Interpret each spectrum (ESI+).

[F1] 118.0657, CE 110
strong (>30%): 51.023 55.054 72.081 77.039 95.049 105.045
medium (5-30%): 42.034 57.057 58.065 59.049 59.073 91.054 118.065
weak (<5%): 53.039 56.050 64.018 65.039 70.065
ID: Composition C8H8N+; not identified further.

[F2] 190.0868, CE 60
strong (>30%): 105.070 [C8H9+] 120.081 [C8H10N+] 144.081 [C10H10N+]
medium (5-30%): 56.050 [C3H6N+] 68.050 [C4H6N+] 70.065 [C4H8N+] 81.045 86.097 87.100 91.054 [C7H7+] 93.045 95.061 96.045 [C5H6NO+] 103.054 [C8H7+] 105.034 [C7H5O+] 106.065 [C7H8N+] 107.049 [C7H7O+] 107.061 116.050 [C8H6N+] 117.070 [C9H9+] 118.065 [C8H8N+] 119.069 120.056 120.072 133.064 134.071 146.060 [C9H8NO+] 147.080 148.067 148.087 162.056 [C9H8NO2+] 162.067 162.103 172.040 172.076 [C11H10NO+] 190.087 [C11H12NO2+ precursor]
ID: Best ion formula, uncertain: C11H12NO2+. A better scan would help confirm this.

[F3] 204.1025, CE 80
strong (>30%): 56.050 [C3H6N+] 61.011 68.050 [C4H6N+] 70.065 [C4H8N+] 79.054 [C6H7+] 80.050 [C5H6N+] 84.045 [C4H6NO+] 91.054 [C7H7+] 93.045 95.061 96.045 [C5H6NO+] 103.055 [C8H7+] 105.070 [C8H9+] 107.061 118.065 [C8H8N+] 120.081 [C8H10N+] 130.066 [C9H8N+] 132.081 [C9H10N+] 134.072 158.061 [C10H8NO+]
medium (5-30%): 69.070 [C5H9+] 71.069 82.065 [C5H8N+] 84.081 [C5H10N+] 105.045 107.050 [C7H7O+] 115.054 [C9H7+] 117.070 [C9H9+] 119.061 120.045 [C7H6NO+] 121.076 131.069 134.061 [C8H8NO+] 135.056 146.060 [C9H8NO+] 161.084 [C10H11NO+•]
ID: C12H14NO2+; most likely C12H13NO2 as [M+H]+. No structure assigned. A better scan would help confirm this.

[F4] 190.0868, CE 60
strong (>30%): 105.070 [C8H9+] 120.081 [C8H10N+] 144.081 [C10H10N+]
medium (5-30%): 44.050 [C2H6N+] 70.065 [C4H8N+] 79.054 [C6H7+] 81.045 86.097 87.100 91.054 [C7H7+] 93.045 96.045 [C5H6NO+] 98.097 103.055 [C8H7+] 107.049 [C7H7O+] 107.061 117.070 [C9H9+] 118.065 [C8H8N+] 119.069 120.056 120.072 121.076 130.066 [C9H8N+] 133.064 134.072 145.076 146.061 [C9H8NO+] 147.080 148.088 [C10H12O+•] 161.095 162.056 [C9H8NO2+] 162.067 162.092 [C10H12NO+] 162.103 172.076 [C11H10NO+] 190.087 [C11H12NO2+ precursor]
ID: Best ion formula, uncertain: C11H12NO2+. A better scan would help confirm this.

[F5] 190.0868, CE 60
strong (>30%): 105.070 [C8H9+] 120.081 [C8H10N+] 144.081 [C10H10N+]
medium (5-30%): 66.034 [C4H4N+] 68.050 [C4H6N+] 70.065 [C4H8N+] 79.055 [C6H7+] 80.050 [C5H6N+] 86.097 87.100 91.054 [C7H7+] 93.045 96.045 [C5H6NO+] 103.054 [C8H7+] 105.034 [C7H5O+] 106.065 [C7H8N+] 107.050 [C7H7O+] 107.061 117.070 [C9H9+] 118.065 [C8H8N+] 119.069 120.056 120.072 121.040 133.064 134.072 134.097 [C9H12N+] 143.073 146.060 [C9H8NO+] 147.080 162.056 [C9H8NO2+] 162.067 162.092 [C10H12NO+] 162.103 172.040 190.087 [C11H12NO2+ precursor]
ID: Best ion formula, uncertain: C11H12NO2+. A better scan would help confirm this.

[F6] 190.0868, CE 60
strong (>30%): 91.054 [C7H7+] 105.070 [C8H9+] 118.065 [C8H8N+] 120.081 [C8H10N+] 134.072 144.081 [C10H10N+]
medium (5-30%): 70.065 [C4H8N+] 72.045 [C3H6NO+] 72.081 79.055 [C6H7+] 80.050 [C5H6N+] 86.097 87.100 93.045 96.045 [C5H6NO+] 98.096 103.055 [C8H7+] 107.061 117.070 [C9H9+] 119.061 119.069 120.072 121.076 122.080 130.065 [C9H8N+] 133.064 [C9H9O+] 134.097 [C9H12N+] 145.077 146.061 [C9H8NO+] 147.080 162.055 [C9H8NO2+] 162.067 162.075 162.103 172.076 [C11H10NO+] 190.087 [C11H12NO2+ precursor]
ID: C11H12NO2+; most likely C11H11NO2 as [M+H]+. No structure assigned.

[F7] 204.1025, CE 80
strong (>30%): 55.054 [C4H7+] 56.050 [C3H6N+] 68.050 [C4H6N+] 70.065 [C4H8N+] 80.050 [C5H6N+] 91.055 [C7H7+] 93.045 103.055 [C8H7+] 105.070 [C8H9+] 118.066 [C8H8N+] 120.081 [C8H10N+] 130.065 [C9H8N+] 131.069 132.081 [C9H10N+] 134.060 [C8H8NO+] 134.072 144.081 [C10H10N+] 145.089 [C10H11N+•] 158.061 [C10H8NO+] 158.097 [C11H12N+]
medium (5-30%): 54.034 [C3H4N+] 79.054 [C6H7+] 82.065 [C5H8N+] 84.045 [C4H6NO+] 84.081 [C5H10N+] 94.065 [C6H8N+] 96.045 [C5H6NO+] 106.065 [C7H8N+] 107.061 119.074 [C8H9N+•] 120.045 [C7H6NO+] 121.076 131.061 143.074 [C10H9N+•] 160.077 [C10H10NO+] 161.084 [C10H11NO+•]
ID: C12H14NO2+; most likely C12H13NO2 as [M+H]+. No structure assigned. A better scan would help confirm this.

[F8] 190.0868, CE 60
strong (>30%): 105.070 [C8H9+] 120.081 [C8H10N+] 144.081 [C10H10N+]
medium (5-30%): 70.065 [C4H8N+] 72.081 79.054 [C6H7+] 81.045 86.097 87.100 91.055 [C7H7+] 93.045 95.061 96.045 [C5H6NO+] 98.097 103.054 [C8H7+] 107.061 117.070 [C9H9+] 118.065 [C8H8N+] 119.061 119.069 120.056 120.072 121.076 133.064 134.072 145.077 146.060 [C9H8NO+] 147.080 [C10H11O+] 148.052 148.076 [C9H10NO+] 148.087 162.056 [C9H8NO2+] 162.067 162.103 172.040 190.087 [C11H12NO2+ precursor]
ID: C11H12NO2+; most likely C11H11NO2 as [M+H]+. No structure assigned.

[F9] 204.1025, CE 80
strong (>30%): 55.054 [C4H7+] 70.065 [C4H8N+] 80.050 [C5H6N+] 84.045 [C4H6NO+] 91.055 [C7H7+] 93.045 103.055 [C8H7+] 105.045 105.070 [C8H9+] 106.066 [C7H8N+] 115.055 [C9H7+] 118.066 [C8H8N+] 130.066 [C9H8N+] 131.069 136.062 158.061 [C10H8NO+] 186.093 [C12H12NO+]
medium (5-30%): 56.050 [C3H6N+] 69.070 [C5H9+] 81.045 84.081 [C5H10N+] 94.065 [C6H8N+] 96.045 [C5H6NO+] 104.050 [C7H6N+] 107.061 119.036 120.056 [C8H8O+•] 120.081 [C8H10N+] 121.076 132.081 [C9H10N+] 134.072 134.097 [C9H12N+] 146.072 148.076 [C9H10NO+] 158.097 [C11H12N+] 159.068 [C10H9NO+•]
ID: C12H14NO2+; most likely C12H13NO2 as [M+H]+. No structure assigned. A better scan would help confirm this.

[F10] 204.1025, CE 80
strong (>30%): 55.054 [C4H7+] 56.050 [C3H6N+] 67.054 [C5H7+] 68.050 [C4H6N+] 69.070 [C5H9+] 70.065 [C4H8N+] 80.050 [C5H6N+] 84.045 [C4H6NO+] 91.055 [C7H7+] 93.045 96.045 [C5H6NO+] 103.055 [C8H7+] 105.070 [C8H9+] 115.055 [C9H7+] 118.066 [C8H8N+] 120.045 [C7H6NO+] 130.066 [C9H8N+] 131.069 136.062
medium (5-30%): 53.039 [C4H5+] 82.065 [C5H8N+] 84.081 [C5H10N+] 94.029 [C5H4NO+] 105.045 106.066 [C7H8N+] 107.050 [C7H7O+] 110.061 [C6H8NO+] 117.070 [C9H9+] 119.036 119.061 119.073 [C8H9N+•] 132.081 [C9H10N+] 134.072 148.088 [C10H12O+•] 159.092 188.082
ID: Best ion formula, uncertain: C12H14NO2+. A better scan would help confirm this.

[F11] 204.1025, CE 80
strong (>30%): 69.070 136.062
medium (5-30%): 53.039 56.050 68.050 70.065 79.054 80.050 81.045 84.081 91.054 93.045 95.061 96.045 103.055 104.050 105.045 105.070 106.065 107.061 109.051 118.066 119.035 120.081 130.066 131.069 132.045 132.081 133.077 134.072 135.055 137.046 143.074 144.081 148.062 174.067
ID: Best ion formula, uncertain: C12H14NO2+. A better scan would help confirm this.

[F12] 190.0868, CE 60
strong (>30%): 105.070 [C8H9+] 120.081 [C8H10N+] 144.081 [C10H10N+]
medium (5-30%): 68.050 [C4H6N+] 69.070 [C5H9+] 70.065 [C4H8N+] 79.054 [C6H7+] 80.050 [C5H6N+] 81.045 87.100 91.054 [C7H7+] 93.045 95.061 96.045 [C5H6NO+] 98.097 103.054 [C8H7+] 105.034 [C7H5O+] 117.070 [C9H9+] 118.065 [C8H8N+] 119.069 120.056 120.072 121.076 130.066 [C9H8N+] 133.064 134.072 134.097 [C9H12N+] 145.065 [C10H9O+] 146.061 [C9H8NO+] 147.080 148.087 162.056 [C9H8NO2+] 162.067 162.092 [C10H12NO+] 162.103 190.087 [C11H12NO2+ precursor]
ID: Best ion formula, uncertain: C11H12NO2+. A better scan would help confirm this.

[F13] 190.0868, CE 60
strong (>30%): 105.070 [C8H9+] 120.081 [C8H10N+] 144.081 [C10H10N+]
medium (5-30%): 68.050 [C4H6N+] 70.065 [C4H8N+] 79.054 [C6H7+] 80.050 [C5H6N+] 81.045 86.097 87.100 91.055 [C7H7+] 93.045 94.029 [C5H4NO+] 95.061 96.045 [C5H6NO+] 103.055 [C8H7+] 107.061 117.070 [C9H9+] 118.065 [C8H8N+] 119.069 120.056 120.072 133.064 134.072 145.077 146.061 [C9H8NO+] 147.080 148.066 148.088 162.056 [C9H8NO2+] 162.067 162.092 [C10H12NO+] 162.103 172.040 172.077 [C11H10NO+] 190.087 [C11H12NO2+ precursor]
ID: C11H12NO2+; most likely C11H11NO2 as [M+H]+. No structure assigned.

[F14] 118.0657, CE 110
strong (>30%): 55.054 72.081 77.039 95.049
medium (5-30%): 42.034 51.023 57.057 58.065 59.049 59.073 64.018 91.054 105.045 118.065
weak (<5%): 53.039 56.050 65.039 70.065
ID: Precursor loses HCN to 91.054. By mass alone: 91.054 C7H7+, 77.039 C6H5+, 64.018 C4H2N+, 51.023 C4H3+.

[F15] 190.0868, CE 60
strong (>30%): 72.045 [C3H6NO+] 91.055 [C7H7+] 105.070 [C8H9+] 120.081 [C8H10N+]
medium (5-30%): 55.018 [C3H3O+] 68.050 [C4H6N+] 70.065 [C4H8N+] 80.050 [C5H6N+] 86.097 87.100 93.045 94.065 [C6H8N+] 95.061 96.045 [C5H6NO+] 98.097 103.055 [C8H7+] 105.045 107.061 117.070 [C9H9+] 118.066 [C8H8N+] 119.069 120.056 133.064 134.061 [C8H8NO+] 134.072 136.076 [C8H10NO+] 144.081 [C10H10N+] 147.080 [C10H11O+] 162.056 [C9H8NO2+] 162.067 162.074 162.092 [C10H12NO+] 162.103 172.040 172.076 [C11H10NO+] 190.087 [C11H12NO2+ precursor]
ID: C11H12NO2+; most likely C11H11NO2 as [M+H]+. No structure assigned.

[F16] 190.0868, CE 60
strong (>30%): 105.070 [C8H9+] 120.081 [C8H10N+] 144.081 [C10H10N+]
medium (5-30%): 70.065 [C4H8N+] 80.050 [C5H6N+] 81.045 86.097 87.100 91.055 [C7H7+] 93.045 95.061 96.045 [C5H6NO+] 103.054 [C8H7+] 107.049 [C7H7O+] 107.061 117.070 [C9H9+] 118.065 [C8H8N+] 119.069 120.056 120.072 121.040 121.076 133.064 134.072 134.097 [C9H12N+] 143.073 [C10H9N+•] 146.060 [C9H8NO+] 147.080 148.067 148.088 162.055 [C9H8NO2+] 162.067 162.092 [C10H12NO+] 162.103 172.040 190.087 [C11H12NO2+ precursor]
ID: C11H12NO2+; most likely C11H11NO2 as [M+H]+. No structure assigned.

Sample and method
Source: Bacteroides uniformis
Instrument: Thermo Orbitrap Exploris 480
Preparation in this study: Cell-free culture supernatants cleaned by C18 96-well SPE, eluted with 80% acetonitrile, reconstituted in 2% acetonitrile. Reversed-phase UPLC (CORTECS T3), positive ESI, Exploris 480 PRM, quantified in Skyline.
Run details: strain: strain F1; medium: tryptic soy broth; material: culture supernatant; chromatography: Reversed phase; CORTECS UPLC T3 (50 x 2.1mm, 1.6um); sample source: Human gut bacteria
Project: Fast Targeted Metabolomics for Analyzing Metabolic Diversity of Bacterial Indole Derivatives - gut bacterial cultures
